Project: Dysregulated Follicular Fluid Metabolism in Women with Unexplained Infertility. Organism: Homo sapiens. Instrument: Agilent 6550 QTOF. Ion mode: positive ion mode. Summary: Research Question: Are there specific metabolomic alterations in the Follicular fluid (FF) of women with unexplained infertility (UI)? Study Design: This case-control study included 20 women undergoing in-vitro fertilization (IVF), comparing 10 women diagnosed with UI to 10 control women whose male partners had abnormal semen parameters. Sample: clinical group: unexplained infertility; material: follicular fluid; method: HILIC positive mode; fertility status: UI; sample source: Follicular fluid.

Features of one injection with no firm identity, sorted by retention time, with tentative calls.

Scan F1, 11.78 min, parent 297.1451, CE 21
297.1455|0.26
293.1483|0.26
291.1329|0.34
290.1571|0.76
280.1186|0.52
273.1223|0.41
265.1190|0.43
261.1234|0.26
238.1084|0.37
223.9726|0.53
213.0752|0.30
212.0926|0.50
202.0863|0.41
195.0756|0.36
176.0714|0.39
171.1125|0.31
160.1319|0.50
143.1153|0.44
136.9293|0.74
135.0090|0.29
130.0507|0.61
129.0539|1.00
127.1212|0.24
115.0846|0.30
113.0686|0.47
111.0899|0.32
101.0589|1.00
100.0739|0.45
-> Losses from the precursor: NH3 to 280.1186, CH4O to 265.1190, 2 H2O to 261.1234. Low-mass fragments fit 129.0539 C6H9O3+, 127.1212 C7H15N2+, 111.0899 C6H11N2+. No formula scored well. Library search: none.

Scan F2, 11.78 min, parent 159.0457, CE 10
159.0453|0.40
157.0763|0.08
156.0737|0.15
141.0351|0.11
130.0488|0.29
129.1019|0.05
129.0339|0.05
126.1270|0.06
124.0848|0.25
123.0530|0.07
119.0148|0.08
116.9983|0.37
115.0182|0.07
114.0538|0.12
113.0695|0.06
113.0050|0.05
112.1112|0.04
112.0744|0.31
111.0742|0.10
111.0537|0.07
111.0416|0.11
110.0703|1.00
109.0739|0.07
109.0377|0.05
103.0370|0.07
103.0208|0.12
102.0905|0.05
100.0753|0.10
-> Losses from the precursor: H2O to 141.0351, C3H6 to 116.9983, CH4S to 111.0416. Low-mass fragments fit 113.0695 C5H9N2O+, 111.0537 C5H7N2O+. No formula scored well. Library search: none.

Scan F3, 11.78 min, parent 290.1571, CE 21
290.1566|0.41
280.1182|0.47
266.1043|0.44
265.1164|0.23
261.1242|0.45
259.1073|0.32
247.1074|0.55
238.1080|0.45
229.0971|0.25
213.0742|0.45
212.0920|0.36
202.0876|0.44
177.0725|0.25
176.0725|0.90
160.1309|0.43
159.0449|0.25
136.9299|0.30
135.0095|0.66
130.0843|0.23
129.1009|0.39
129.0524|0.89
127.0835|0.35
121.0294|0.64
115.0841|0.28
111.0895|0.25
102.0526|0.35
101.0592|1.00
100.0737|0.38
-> No formula scored well. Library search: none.

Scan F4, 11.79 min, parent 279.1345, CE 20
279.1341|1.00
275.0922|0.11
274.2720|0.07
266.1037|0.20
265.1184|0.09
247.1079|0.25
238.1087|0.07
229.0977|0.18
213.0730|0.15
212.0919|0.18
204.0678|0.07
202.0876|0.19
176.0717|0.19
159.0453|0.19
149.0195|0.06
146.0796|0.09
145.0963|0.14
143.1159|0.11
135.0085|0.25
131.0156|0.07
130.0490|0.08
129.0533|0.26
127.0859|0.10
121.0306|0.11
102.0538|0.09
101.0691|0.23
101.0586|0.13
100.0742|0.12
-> Losses from the precursor: CH4O to 247.1079. Low-mass fragments fit 146.0796 C6H12NO3+, 130.0490 C5H8NO3+, 127.0859 C6H11N2O+, 102.0538 C4H8NO2+. No formula scored well. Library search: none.

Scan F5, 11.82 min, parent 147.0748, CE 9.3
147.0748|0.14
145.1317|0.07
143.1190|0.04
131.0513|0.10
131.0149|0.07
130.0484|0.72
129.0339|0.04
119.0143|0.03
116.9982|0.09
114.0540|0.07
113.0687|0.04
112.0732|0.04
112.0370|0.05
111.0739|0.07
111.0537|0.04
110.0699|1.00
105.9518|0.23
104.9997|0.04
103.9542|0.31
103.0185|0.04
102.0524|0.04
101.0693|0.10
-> Ion formula probably C5H11N2O3+. This ion alone may not settle the call.

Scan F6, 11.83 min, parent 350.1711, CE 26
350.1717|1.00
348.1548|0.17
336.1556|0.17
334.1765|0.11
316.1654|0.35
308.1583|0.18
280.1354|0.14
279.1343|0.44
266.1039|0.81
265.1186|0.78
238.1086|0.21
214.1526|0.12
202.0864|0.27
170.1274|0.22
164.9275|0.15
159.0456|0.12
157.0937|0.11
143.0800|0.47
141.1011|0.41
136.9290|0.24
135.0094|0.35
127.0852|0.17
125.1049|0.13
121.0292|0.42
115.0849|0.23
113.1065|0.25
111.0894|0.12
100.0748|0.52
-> Low-mass fragments fit 143.0800 C6H11N2O2+, 115.0849 C5H11N2O+, 113.1065 C6H13N2+. No formula scored well. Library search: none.

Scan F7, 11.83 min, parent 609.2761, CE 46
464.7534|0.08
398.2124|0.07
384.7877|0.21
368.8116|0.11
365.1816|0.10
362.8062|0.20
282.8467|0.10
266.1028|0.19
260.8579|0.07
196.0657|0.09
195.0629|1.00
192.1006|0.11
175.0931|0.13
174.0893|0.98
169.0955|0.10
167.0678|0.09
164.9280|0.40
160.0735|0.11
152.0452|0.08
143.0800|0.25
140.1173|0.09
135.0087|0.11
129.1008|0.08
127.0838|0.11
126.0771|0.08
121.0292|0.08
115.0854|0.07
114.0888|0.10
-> Ion formula probably C33H41N2O9+. This spectrum alone may not be enough to confirm it. Confidence 0.74.
Candidates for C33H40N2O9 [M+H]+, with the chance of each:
  Reserpine, COC(=O)C1C2CC3c4[nH]c5cc(OC)ccc5c4CCN3CC2CC(OC(=O)c2cc(OC)c(OC)c(OC)c2)C1OC 0.48
  Methoserpidine, COC(=O)C1C2CC3c4[nH]c5ccc(OC)cc5c4CCN3CC2CC(OC(=O)c2cc(OC)c(OC)c(OC)c2)C1OC 0.07
  none of these 0.45
Annotated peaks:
  115.0854 C5H11N2O+
  129.1008 C6H13N2O+
  143.0800 C6H11N2O2+
  160.0735 C10H10NO+
  169.0955 C8H13N2O2+
  174.0893 C11H12NO+
  192.1006 C11H14NO2+
  195.0629 C10H11O4+
  266.1028 C16H14N2O2+•
  365.1816 C22H25N2O3+
  398.2124 C20H32NO7+

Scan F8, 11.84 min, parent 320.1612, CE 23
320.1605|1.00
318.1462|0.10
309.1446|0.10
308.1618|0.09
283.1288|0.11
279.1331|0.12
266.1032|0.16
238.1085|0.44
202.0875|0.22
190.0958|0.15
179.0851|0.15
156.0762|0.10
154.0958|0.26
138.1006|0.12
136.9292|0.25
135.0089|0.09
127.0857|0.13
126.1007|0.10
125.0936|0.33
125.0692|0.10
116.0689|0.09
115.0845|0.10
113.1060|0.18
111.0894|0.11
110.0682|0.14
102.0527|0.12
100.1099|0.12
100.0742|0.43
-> Low-mass fragments fit 154.0958 C7H12N3O+, 138.1006 C7H12N3+, 127.0857 C6H11N2O+, 126.1007 C6H12N3+, 116.0689 C5H10NO2+, 113.1060 C6H13N2+. No formula scored well. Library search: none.

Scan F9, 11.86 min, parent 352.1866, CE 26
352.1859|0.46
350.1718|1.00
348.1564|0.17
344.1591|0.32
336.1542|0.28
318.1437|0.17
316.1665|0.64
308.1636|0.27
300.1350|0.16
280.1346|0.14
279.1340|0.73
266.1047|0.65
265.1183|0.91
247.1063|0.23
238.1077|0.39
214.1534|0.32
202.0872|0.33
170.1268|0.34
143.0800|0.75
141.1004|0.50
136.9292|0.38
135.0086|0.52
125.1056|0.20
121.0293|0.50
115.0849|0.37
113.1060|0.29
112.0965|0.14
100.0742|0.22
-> Losses from the precursor: 2 H2O to 316.1665. Low-mass fragments fit 170.1268 C8H16N3O+, 143.0800 C6H11N2O2+, 125.1056 C7H13N2+, 115.0849 C5H11N2O+, 113.1060 C6H13N2+. Tentative formulas, best first: C14H30N3O5S+ (score 0.21, explains 88%). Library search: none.

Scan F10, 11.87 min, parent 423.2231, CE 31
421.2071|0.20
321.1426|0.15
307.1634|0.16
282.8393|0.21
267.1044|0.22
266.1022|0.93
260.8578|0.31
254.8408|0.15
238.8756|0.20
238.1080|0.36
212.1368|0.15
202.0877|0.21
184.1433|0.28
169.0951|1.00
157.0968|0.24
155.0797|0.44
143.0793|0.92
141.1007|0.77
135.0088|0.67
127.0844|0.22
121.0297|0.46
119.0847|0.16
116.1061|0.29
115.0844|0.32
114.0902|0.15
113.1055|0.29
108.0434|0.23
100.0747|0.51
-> Low-mass fragments fit 119.0847 C9H11+, 113.1055 C6H13N2+. No formula scored well. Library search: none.

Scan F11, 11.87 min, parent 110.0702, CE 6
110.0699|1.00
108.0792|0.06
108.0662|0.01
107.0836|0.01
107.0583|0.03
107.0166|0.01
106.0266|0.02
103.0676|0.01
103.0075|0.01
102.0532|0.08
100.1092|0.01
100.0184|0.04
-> Ion formula probably C5H8N3+. Possibly formed in the source.

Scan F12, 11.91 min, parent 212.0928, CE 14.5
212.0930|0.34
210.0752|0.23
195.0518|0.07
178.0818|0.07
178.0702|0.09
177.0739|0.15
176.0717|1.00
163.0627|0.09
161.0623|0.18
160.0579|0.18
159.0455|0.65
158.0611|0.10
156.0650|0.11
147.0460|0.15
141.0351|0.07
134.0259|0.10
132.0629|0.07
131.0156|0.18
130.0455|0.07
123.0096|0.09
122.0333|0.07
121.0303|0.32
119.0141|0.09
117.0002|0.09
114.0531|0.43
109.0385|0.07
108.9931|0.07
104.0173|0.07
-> Losses from the precursor: 2 H2O to 176.0717, C3H9NO2 to 121.0303. Tentative formulas, best first: C7H18NO4S+ (score 0.55, explains 61%). Under C7H18NO4S+: fragments: 176.0717 C7H14NO2S+, 159.0455 C7H11O2S+, 147.0460 C6H11O2S+, 141.0351 C7H9OS+, 134.0259 C4H8NO2S+, 131.0156 C5H7O2S+, 123.0096 C3H7O3S+, 121.0303 C4H9O2S+, 117.0002 C4H5O2S+, 114.0531 C5H8NO2+. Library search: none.

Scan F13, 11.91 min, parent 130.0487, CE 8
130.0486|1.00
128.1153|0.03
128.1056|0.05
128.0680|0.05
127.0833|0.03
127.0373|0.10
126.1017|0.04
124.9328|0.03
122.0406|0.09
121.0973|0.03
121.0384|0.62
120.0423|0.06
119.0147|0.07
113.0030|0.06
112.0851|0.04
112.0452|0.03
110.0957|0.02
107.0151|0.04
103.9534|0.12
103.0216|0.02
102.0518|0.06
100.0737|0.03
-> Ion formula probably C5H8NO3+. A better scan would help confirm this.

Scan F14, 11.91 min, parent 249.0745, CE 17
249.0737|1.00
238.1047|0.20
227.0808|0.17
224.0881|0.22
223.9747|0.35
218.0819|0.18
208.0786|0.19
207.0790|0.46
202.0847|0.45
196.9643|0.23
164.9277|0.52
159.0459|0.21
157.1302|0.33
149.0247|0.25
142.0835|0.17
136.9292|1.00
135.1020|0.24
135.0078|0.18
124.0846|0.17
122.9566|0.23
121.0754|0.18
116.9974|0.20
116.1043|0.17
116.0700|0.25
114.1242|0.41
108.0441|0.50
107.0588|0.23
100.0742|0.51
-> Low-mass fragments fit 116.0700 C5H10NO2+, 108.0441 C6H6NO+, 107.0588 C6H7N2+. No formula scored well. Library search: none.

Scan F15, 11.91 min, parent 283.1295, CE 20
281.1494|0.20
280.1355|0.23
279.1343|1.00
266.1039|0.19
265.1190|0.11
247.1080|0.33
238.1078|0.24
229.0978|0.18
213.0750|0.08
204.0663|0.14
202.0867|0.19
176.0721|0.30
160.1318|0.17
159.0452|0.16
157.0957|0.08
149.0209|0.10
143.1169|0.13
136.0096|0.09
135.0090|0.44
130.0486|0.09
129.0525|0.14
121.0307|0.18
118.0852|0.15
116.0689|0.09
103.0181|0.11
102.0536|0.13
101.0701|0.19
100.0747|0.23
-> Likely metal adduct ion. Confidence 0.54.
